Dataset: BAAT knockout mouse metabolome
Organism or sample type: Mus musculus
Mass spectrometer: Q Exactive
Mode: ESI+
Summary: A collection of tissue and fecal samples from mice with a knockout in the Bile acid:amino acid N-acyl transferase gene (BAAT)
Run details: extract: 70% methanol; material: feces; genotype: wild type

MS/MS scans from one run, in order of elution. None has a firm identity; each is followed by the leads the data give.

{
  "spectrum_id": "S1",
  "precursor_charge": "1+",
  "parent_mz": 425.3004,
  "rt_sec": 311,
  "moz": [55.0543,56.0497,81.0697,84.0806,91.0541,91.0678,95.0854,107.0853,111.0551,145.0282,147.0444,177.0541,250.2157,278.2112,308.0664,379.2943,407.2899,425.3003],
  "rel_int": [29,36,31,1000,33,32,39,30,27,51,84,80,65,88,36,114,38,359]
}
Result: Ion formula C23H41N2O5+; adduct and structure open. This scan alone may not settle the call. (p = 0.92).
Peak formulas, by exact mass: m/z 425.3003 precursor | m/z 379.2943 C22H39N2O3+ (loss of CH2O2) | m/z 278.2112 C17H28NO2+ (loss of C6H13NO3) | m/z 250.2157 C16H28NO+ (loss of C7H13NO4) | m/z 177.0541 C10H9O3+ | m/z 147.0444 C9H7O2+ | m/z 145.0282 C9H5O2+ | m/z 84.0806 C5H10N+

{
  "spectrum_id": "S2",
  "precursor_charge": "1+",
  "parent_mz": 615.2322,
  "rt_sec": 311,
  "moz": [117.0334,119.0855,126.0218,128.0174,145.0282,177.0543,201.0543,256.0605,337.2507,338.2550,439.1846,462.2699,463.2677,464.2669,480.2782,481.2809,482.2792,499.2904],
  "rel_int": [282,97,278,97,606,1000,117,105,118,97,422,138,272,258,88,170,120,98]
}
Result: Ion formula probably C34H35N2O9+. (p = 0.83).
Peak formulas, by exact mass: m/z 439.1846 C24H27N2O6+ (loss of C10H8O3) | m/z 256.0605 C14H10NO4+ | m/z 201.0543 C12H9O3+ | m/z 177.0543 C10H9O3+ | m/z 145.0282 C9H5O2+ | m/z 119.0855 C9H11+ | m/z 117.0334 C8H5O+

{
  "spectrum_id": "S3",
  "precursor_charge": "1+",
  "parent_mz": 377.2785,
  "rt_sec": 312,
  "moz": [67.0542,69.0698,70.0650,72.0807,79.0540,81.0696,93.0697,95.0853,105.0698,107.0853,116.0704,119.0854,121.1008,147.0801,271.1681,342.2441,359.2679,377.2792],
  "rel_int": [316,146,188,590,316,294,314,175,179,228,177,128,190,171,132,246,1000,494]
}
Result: Ion formula probably C22H37N2O3+. This scan alone may not settle the call. (p = 0.81).
Peak formulas, by exact mass: m/z 377.2792 precursor | m/z 359.2679 C22H35N2O2+ (loss of H2O) | m/z 147.0801 C10H11O+ | m/z 121.1008 C9H13+ | m/z 119.0854 C9H11+ | m/z 116.0704 C5H10NO2+ | m/z 107.0853 C8H11+ | m/z 105.0698 C8H9+ | m/z 95.0853 C7H11+ | m/z 93.0697 C7H9+ | m/z 81.0696 C6H9+ | m/z 79.0540 C6H7+ | m/z 72.0807 C4H10N+ | m/z 70.0650 C4H8N+ | m/z 69.0698 C5H9+ | m/z 67.0542 C5H7+
